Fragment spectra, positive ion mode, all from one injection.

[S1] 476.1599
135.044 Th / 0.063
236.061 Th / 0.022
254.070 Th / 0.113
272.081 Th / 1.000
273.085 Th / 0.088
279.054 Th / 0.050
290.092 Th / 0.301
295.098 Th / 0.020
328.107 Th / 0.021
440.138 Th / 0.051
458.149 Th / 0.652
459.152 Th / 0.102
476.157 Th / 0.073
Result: Neutral losses: H2O to 458.149. No confident formula. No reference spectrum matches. Observed at 1.3 min.

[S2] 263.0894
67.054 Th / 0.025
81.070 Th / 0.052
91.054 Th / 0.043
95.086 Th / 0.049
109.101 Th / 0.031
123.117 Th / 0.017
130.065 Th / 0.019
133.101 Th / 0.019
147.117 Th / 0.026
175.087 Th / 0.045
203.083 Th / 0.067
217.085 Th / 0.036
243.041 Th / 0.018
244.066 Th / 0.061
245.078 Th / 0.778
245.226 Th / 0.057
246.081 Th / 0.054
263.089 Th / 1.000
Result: Best ion formula, uncertain: C12H16NaO5+. A better scan would help confirm this. Observed at 1.4 min.
Ranked candidates for C12H16O5 [M+Na]+: CMPF, CCCc1oc(CCC(=O)O)c(C(=O)O)c1C: 34% | other: 66%
Assigned peaks: 263.089 C12H16NaO5+ (precursor) | 245.078 C12H14NaO4+ (loss of H2O) | 217.085 C11H14NaO3+ (loss of CH2O2) | 95.086 C7H11+ | 91.054 C7H7+ | 81.070 C6H9+

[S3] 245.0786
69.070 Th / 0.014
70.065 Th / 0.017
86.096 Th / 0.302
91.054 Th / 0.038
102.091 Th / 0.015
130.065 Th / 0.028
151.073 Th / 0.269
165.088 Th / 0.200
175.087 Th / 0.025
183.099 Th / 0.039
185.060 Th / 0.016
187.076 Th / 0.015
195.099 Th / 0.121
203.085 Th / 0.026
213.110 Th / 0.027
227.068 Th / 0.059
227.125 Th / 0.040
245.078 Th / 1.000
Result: Neutral losses: H2O to 227.068. Low-mass fragments fit 91.054 C7H7+, 86.096 C5H12N+, 70.065 C4H8N+. Often a marker: 86.096 (leucine or isoleucine immonium); isomers are possible. No confident formula. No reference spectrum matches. Observed at 1.5 min.

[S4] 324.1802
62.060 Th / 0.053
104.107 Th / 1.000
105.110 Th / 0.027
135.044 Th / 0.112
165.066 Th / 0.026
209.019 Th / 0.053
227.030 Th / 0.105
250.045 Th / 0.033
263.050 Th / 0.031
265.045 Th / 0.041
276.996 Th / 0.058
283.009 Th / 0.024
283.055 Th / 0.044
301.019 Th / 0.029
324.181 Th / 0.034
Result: Best ion formula, uncertain: C17H26NO5+. Observed at 1.6 min.
Assigned peaks: 324.181 C17H26NO5+ (precursor) | 135.044 C8H7O2+ | 104.107 C5H14NO+ | 62.060 C2H8NO+

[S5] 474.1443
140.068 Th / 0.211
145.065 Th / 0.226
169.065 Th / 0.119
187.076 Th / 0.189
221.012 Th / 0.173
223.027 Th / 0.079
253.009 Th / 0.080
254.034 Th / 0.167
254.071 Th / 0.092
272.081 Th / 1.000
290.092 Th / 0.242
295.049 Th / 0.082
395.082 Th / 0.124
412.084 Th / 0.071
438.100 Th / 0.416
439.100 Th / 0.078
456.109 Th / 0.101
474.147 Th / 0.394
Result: No confident formula. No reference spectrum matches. Observed at 1.6 min.

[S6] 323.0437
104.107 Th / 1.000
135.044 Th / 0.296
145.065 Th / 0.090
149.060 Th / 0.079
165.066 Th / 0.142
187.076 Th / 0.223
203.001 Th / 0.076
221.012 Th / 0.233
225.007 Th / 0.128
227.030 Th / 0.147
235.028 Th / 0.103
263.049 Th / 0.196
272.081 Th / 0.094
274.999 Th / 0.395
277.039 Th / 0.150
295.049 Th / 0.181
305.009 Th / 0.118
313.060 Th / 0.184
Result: Likely metal adduct ion. Observed at 1.7 min.

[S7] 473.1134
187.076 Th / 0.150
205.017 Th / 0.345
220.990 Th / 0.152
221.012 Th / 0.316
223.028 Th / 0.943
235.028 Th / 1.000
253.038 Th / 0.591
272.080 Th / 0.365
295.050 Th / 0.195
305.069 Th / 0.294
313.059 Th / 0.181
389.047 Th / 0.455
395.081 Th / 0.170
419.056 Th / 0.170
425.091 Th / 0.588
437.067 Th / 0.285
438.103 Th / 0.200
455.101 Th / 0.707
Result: Likely metal adduct ion. Observed at 1.7 min.

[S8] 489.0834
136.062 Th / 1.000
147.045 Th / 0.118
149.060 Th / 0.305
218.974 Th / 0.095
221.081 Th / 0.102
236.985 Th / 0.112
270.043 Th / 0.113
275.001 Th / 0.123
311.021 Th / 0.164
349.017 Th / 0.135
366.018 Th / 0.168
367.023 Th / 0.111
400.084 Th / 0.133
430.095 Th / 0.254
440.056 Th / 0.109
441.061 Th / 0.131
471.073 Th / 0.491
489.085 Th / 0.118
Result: Neutral losses: H2O to 471.073. Low-mass fragments fit 136.062 C5H6N5+. Often a marker: 136.062 (protonated adenine); isomers are possible. Tentative formulas, best first: C17H16F2KN8O5+, score 0.30. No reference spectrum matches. Observed at 1.8 min.

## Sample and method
Species: Alternaria
Instrument: Q Exactive
Study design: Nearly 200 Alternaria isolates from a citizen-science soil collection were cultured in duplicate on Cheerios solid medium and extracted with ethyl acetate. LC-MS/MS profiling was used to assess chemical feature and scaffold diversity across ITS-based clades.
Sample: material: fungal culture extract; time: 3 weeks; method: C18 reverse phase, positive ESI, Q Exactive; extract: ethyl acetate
Data set: Chemical and Genetic Fungal Diversity
Accession: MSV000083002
